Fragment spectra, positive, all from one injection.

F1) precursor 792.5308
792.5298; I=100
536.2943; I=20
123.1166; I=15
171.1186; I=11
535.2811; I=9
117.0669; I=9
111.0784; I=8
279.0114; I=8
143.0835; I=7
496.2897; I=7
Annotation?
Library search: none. No formula scored well. By mass alone: 123.1166 C9H15+. tR 16.7 min.

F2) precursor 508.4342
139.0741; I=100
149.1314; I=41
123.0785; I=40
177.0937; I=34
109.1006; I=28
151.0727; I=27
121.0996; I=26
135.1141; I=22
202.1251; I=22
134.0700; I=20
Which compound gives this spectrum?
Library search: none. No formula scored well. By mass alone: 109.1006 C8H13+. tR 16.7 min.

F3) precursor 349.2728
179.1430; I=100 C12H19O+
123.0786; I=75 C8H11O+
109.0634; I=39 C7H9O+
131.0833; I=25
135.0793; I=19 C9H11O+
117.0703; I=17 C9H9+
149.0980; I=17
145.1015; I=11 C11H13+
180.0832; I=7
122.0944; I=6
Identity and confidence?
Best ion formula, uncertain: C22H37O3+. (p = 0.74). tR 16.7 min.
Candidates for C22H36O3 [M+H]+, with the chance of each: 12,15-Epoxy-13,14-dimethyleicosa-10,12,14-trienoic acid, CCCCCc1oc(C=CCCCCCCCCC(=O)O)c(C)c1C, p=0.28; C=CCC1(C(C)C)CCC(C)(C(O)CC(=O)C(C)=CCCC(=C)C)O1, p=0.03; not listed, p=0.69

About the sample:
Sample origin: Oldenlandia diffusa
Mass spectrometer: 6545 Q-TOF LC/MS
Preparation in this study: 50% ethanol extract; LC-Q-TOF (Agilent 6545), positive ion mode, data-dependent acquisition.
This injection: extract: 50% ethanol; material: herbal medicine (traditional Chinese medicine) extract
Title: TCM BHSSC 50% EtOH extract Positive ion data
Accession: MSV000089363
